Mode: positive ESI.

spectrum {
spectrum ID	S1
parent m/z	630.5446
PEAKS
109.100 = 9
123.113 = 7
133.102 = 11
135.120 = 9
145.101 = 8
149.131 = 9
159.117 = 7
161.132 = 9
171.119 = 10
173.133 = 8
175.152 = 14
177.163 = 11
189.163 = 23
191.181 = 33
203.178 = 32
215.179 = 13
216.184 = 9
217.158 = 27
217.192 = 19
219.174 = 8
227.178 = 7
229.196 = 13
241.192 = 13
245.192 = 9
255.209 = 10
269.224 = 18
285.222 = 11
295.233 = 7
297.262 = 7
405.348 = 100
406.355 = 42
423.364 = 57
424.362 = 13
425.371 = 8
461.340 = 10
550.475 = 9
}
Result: Best ion formula, uncertain: C40H72NO4+. A better scan would help confirm this. Much of the strong signal is not assigned to this ion. RT = 10.1 min

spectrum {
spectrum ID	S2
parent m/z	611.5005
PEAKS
95.083 = 5
109.099 = 5
133.101 = 6 (C10H13+)
167.060 = 11
175.148 = 100 (C13H19+)
176.154 = 15
189.168 = 8
191.142 = 5 (C13H19O+)
191.173 = 6
201.172 = 5
203.146 = 7
213.167 = 6
218.157 = 6
231.140 = 5
233.195 = 7
239.096 = 11
257.192 = 5
285.006 = 11
286.000 = 5
299.068 = 6
299.240 = 11
310.313 = 9
313.250 = 8
327.271 = 9
355.071 = 18
357.062 = 9
415.031 = 8
421.345 = 43 (C30H45O+)
422.351 = 17
439.355 = 10 (C30H47O2+)
507.518 = 5
565.559 = 6
590.458 = 14
591.469 = 11
592.436 = 5
609.465 = 5
}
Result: Best ion formula, uncertain: C40H67O4+. RT = 10.1 min

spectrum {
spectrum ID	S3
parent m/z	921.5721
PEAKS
549.241 = 9
561.213 = 11 (C35H31NO6+•)
591.259 = 16 (C35H35N4O5+)
592.266 = 14
593.275 = 46 (C35H37N4O5+)
594.277 = 30
607.263 = 11
608.262 = 10 (C37H38NO7+)
609.263 = 9
610.285 = 7
613.295 = 8
621.233 = 45 (C37H35NO8+•)
622.232 = 37 (C36H34N2O8+•)
623.238 = 8
624.253 = 11
625.228 = 8 (C34H33N4O8+)
635.283 = 16 (C37H39N4O6+)
636.291 = 11 (C37H40N4O6+•)
639.245 = 18 (C35H35N4O8+)
640.260 = 12
673.297 = 24
674.303 = 14
679.313 = 21 (C39H43N4O7+)
680.322 = 9 (C41H46NO8+)
691.310 = 100 (C42H45NO8+•)
692.314 = 36
693.325 = 11 (C40H45N4O7+)
843.536 = 8
844.542 = 8 (C50H74N3O8+)
901.549 = 16
902.552 = 19 (C55H74N4O7+•)
903.560 = 70 (C55H75N4O7+)
904.567 = 24 (C55H76N4O7+•)
905.567 = 19
919.554 = 51
921.570 = 62 (precursor)
}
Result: Best ion formula, uncertain: C55H77N4O8+. This ion alone may not settle the call. RT = 10.2 min

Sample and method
Source: Atta texana
MS platform: maXis
Material: fungus garden
Extract: dichloromethane-methanol (2:1)
Setting: fungus garden layer D
Method: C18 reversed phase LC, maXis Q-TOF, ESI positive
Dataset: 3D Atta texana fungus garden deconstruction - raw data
Keywords: Atta texana, Fungus-growing Atta texana
